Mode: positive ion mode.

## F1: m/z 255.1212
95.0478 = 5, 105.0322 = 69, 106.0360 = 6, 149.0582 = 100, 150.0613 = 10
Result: Likely 2-[2-(2-hydroxyethoxy)ethoxy]ethyl benzoate, O=C(OCCOCCOCCO)c1ccccc1 (C13H18O5, [M+H]+). Confidence 0.79. Observed at 3.9 min.
Candidates for C13H18O5 [M+H]+, with the chance of each: 2-[2-(2-hydroxyethoxy)ethoxy]ethyl benzoate, O=C(OCCOCCOCCO)c1ccccc1: 0.79 | other: 0.21
Peak assignments: 95.0478: C6H7O+ | 105.0322: C7H5O+ benzoyl | 149.0582: C9H9O2+

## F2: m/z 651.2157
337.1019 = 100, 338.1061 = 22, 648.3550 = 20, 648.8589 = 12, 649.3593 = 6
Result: Ion formula probably C36H36NaO10+. Confidence 0.87. Observed at 4.1 min.

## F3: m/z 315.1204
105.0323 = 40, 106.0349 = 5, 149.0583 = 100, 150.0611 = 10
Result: Likely Diethylene glycol dibenzoate, O=C(OCCOCCOC(=O)c1ccccc1)c1ccccc1 (C18H18O5, [M+H]+). A better scan would help confirm this. Confidence 0.81. Observed at 4.0 min.
Candidates for C18H18O5 [M+H]+, with the chance of each: Diethylene glycol dibenzoate, O=C(OCCOCCOC(=O)c1ccccc1)c1ccccc1: 0.81 | other: 0.19
Peak assignments: 105.0323: C7H5O+ benzoyl | 149.0583: C9H9O2+

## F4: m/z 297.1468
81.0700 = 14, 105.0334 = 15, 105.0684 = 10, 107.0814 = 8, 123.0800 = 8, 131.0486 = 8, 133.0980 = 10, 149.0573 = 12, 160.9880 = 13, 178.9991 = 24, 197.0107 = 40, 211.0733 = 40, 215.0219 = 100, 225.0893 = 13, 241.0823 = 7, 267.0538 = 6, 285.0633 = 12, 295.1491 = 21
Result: Ion formula C19H21O3+; adduct and structure open. A better scan would help confirm this. Some main peaks are unassigned, so the spectrum may be mixed. Observed at 3.9 min.

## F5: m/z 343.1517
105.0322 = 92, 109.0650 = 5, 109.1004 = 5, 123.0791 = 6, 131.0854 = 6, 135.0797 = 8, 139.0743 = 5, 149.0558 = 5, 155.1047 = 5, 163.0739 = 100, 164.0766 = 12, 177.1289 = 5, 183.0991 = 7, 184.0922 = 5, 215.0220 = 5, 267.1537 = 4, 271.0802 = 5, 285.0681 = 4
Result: Tentatively Di(propylene glycol) dibenzoate, CC(COCC(C)OC(=O)c1ccccc1)OC(=O)c1ccccc1 (C20H22O5, [M+H]+). Confidence 0.57. Observed at 4.3 min.
Candidates for C20H22O5 [M+H]+, with the chance of each: Di(propylene glycol) dibenzoate, CC(COCC(C)OC(=O)c1ccccc1)OC(=O)c1ccccc1: 0.57 | 2-(2-benzoyloxypropoxy)propyl benzoate, CC(COC(=O)c1ccccc1)OCC(C)OC(=O)c1ccccc1: 0.11 | 3-(3-benzoyloxypropoxy)propyl benzoate, O=C(OCCCOCCCOC(=O)c1ccccc1)c1ccccc1: 0.10 | 2-(1-benzoyloxypropan-2-yloxy)propyl benzoate, CC(COC(=O)c1ccccc1)OC(C)COC(=O)c1ccccc1: 0.09 | other: 0.13
Peak assignments: 105.0322: C7H5O+ | 109.0650: C7H9O+ | 109.1004: C8H13+ | 123.0791: C8H11O+ | 131.0854: C10H11+ | 135.0797: C9H11O+ | 139.0743: C8H11O2+ | 163.0739: C10H11O2+ | 177.1289: C12H17O+

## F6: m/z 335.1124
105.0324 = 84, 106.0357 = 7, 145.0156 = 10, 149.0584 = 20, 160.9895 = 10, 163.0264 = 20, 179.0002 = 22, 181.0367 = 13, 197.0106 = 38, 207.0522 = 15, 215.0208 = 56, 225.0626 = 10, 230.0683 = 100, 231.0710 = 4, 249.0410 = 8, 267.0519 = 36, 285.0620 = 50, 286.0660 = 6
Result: Likely metal adduct ion. Confidence 0.52. Observed at 3.7 min.

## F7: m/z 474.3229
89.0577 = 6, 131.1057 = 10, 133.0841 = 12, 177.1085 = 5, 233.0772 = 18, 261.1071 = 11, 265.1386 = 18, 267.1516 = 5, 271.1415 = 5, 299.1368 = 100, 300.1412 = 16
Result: Ion formula probably C21H48NO10+. A better scan would help confirm this. Some main peaks are unassigned, so the spectrum may be mixed. Observed at 3.9 min.

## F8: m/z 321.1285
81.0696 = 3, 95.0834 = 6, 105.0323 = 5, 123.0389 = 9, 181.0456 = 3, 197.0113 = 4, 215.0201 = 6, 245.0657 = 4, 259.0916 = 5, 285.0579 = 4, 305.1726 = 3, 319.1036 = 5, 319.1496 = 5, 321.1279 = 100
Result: Ion formula C15H22NaO6+; adduct and structure open. A better scan would help confirm this. Observed at 4.1 min.

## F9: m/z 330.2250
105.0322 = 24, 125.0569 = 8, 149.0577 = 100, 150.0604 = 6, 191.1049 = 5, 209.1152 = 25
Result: Ion formula probably C17H32NO5+. A better scan would help confirm this. Some main peaks are unassigned, so the spectrum may be mixed. Observed at 4.3 min.

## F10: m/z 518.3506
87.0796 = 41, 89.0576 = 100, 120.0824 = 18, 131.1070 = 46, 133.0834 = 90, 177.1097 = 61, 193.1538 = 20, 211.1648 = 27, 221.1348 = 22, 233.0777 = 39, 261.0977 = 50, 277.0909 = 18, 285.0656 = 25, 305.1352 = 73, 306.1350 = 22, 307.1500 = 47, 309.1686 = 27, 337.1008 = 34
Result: Ion formula C23H52NO11+; adduct and structure open. A better scan would help confirm this. Some main peaks are unassigned, so the spectrum may be mixed. Observed at 4.0 min.

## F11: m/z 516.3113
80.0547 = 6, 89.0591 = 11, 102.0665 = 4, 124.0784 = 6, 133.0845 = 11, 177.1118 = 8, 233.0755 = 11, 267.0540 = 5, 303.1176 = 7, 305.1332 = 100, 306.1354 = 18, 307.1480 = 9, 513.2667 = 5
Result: Ion formula probably C26H46NO9+. A better scan would help confirm this. Some main peaks are unassigned, so the spectrum may be mixed. Observed at 4.0 min.

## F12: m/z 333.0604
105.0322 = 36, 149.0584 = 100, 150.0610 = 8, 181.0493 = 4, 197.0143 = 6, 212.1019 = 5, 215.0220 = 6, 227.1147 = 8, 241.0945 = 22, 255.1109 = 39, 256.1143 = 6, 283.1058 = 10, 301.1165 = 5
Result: Tentatively Sulfadimethoxine, COc1cc(NS(=O)(=O)c2ccc(N)cc2)nc(OC)n1 (C12H14N4O4S, [M+Na]+). Another ion of the same compound would help confirm this. Confidence 0.67. Observed at 3.9 min.
Peak assignments: 212.1019: C9H14N3O3+

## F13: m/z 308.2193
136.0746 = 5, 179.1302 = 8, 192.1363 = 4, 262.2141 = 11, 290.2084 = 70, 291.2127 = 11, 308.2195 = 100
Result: Ion formula C18H30NO3+; adduct and structure open. A better scan would help confirm this. Observed at 4.2 min.

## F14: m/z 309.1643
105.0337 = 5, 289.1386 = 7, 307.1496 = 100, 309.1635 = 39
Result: C15H26NaO5+; most likely C15H26O5 as [M+Na]+. No structure assigned. Observed at 3.6 min.

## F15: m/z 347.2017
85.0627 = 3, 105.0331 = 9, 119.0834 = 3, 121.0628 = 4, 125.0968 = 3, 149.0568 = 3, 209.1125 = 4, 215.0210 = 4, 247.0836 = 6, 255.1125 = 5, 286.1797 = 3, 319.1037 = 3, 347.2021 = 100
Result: Ion formula probably C22H28NaO2+. Another ion of the same compound would help confirm this. Observed at 3.6 min.

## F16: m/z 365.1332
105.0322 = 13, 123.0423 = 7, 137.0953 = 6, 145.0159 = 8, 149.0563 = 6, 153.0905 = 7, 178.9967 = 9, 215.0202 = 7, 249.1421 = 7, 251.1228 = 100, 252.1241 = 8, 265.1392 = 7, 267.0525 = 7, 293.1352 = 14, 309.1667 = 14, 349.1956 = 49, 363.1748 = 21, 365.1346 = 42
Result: Ion formula probably C20H22NaO5+. A better scan would help confirm this. Some main peaks are unassigned, so the spectrum may be mixed. Observed at 3.8 min.

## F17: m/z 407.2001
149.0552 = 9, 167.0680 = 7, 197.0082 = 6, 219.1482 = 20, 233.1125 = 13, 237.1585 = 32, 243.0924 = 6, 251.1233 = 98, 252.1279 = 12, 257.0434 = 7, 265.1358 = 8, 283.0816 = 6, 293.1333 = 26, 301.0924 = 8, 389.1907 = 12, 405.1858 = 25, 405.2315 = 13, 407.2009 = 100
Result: Ion formula probably C20H32NaO7+. Confidence 0.69. Observed at 4.2 min.
Peak assignments: 167.0680: C7H12NaO3+ | 233.1125: C12H18NaO3+ | 251.1233: C12H20NaO4+ | 293.1333: C14H22NaO5+ | 389.1907: C20H30NaO6+ (loss of H2O) | 407.2009: C20H32NaO7+ (precursor)

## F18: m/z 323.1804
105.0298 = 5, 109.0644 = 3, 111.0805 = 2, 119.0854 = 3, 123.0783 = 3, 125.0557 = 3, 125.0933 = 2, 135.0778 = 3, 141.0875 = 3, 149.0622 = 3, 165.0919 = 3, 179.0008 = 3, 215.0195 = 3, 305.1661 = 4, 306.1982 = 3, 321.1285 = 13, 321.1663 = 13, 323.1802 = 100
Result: Ion formula C16H28NaO5+; adduct and structure open. A better scan would help confirm this. Observed at 4.1 min.

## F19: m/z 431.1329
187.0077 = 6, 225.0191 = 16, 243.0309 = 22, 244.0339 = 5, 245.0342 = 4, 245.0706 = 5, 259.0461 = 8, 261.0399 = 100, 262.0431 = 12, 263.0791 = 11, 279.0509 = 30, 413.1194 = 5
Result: Probably not a sample metabolite as such: iron adduct ion, FeC18H31O8+. Confidence 0.68. Observed at 3.6 min.

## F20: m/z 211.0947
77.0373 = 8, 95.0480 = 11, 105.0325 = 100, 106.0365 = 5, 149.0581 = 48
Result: Likely 2-(2-Hydroxyethoxy)ethyl benzoate, O=C(OCCOCCO)c1ccccc1 (C11H14O4, [M+H]+). Likely class: Benzene and substituted derivatives. Confidence 0.75. Observed at 4.1 min.
Candidates for C11H14O4 [M+H]+, with the chance of each: 2-(2-Hydroxyethoxy)ethyl benzoate, O=C(OCCOCCO)c1ccccc1: 0.75 | other: 0.25
Peak assignments: 77.0373: C6H5+ phenyl | 95.0480: C6H7O+ | 105.0325: C7H5O+ benzoyl | 149.0581: C9H9O2+ (loss of C2H6O2)

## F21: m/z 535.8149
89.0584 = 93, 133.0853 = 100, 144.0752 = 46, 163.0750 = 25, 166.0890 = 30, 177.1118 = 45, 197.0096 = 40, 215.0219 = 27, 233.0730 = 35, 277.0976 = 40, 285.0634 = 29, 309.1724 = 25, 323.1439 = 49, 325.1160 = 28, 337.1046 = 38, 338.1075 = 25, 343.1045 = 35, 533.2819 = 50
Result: By mass alone: 144.0752 C5H10N3O2+, 89.0584 C4H9O2+. Formula: undetermined. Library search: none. Observed at 4.0 min.

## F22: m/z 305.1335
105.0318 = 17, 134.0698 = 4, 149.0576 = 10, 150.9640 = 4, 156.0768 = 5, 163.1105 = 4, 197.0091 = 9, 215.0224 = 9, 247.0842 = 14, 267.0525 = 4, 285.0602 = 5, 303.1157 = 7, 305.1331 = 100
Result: Ion formula probably C15H22NaO5+. A better scan would help confirm this. Observed at 3.8 min.

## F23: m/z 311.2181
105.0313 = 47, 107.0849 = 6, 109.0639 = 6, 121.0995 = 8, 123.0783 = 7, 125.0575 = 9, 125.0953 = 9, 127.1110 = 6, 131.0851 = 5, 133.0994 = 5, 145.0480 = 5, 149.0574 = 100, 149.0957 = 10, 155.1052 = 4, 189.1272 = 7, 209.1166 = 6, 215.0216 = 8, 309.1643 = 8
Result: Ion formula probably C18H31O4+. A better scan would help confirm this. Some main peaks are unassigned, so the spectrum may be mixed. Observed at 4.4 min.

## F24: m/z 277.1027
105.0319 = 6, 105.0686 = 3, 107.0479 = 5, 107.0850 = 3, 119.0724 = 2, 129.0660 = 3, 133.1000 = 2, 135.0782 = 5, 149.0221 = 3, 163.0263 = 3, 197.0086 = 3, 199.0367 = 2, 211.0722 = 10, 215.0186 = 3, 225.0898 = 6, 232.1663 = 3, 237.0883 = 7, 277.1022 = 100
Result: Ion formula probably C13H18NaO5+. A better scan would help confirm this. Confidence 0.64. Observed at 3.9 min.
Peak assignments: 119.0724: C5H11O3+ | 135.0782: C7H12NaO+ | 277.1022: C13H18NaO5+ (precursor)

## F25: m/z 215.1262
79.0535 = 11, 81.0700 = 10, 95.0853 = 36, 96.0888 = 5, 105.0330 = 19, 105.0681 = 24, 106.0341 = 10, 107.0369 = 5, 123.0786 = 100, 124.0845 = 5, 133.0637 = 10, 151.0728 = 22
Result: Ion formula probably C11H19O4+. Another ion of the same compound would help confirm this. Some main peaks are unassigned, so the spectrum may be mixed. Observed at 4.0 min.

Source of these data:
Organism: Homo sapiens
Mass spectrometer: maXis
Preparation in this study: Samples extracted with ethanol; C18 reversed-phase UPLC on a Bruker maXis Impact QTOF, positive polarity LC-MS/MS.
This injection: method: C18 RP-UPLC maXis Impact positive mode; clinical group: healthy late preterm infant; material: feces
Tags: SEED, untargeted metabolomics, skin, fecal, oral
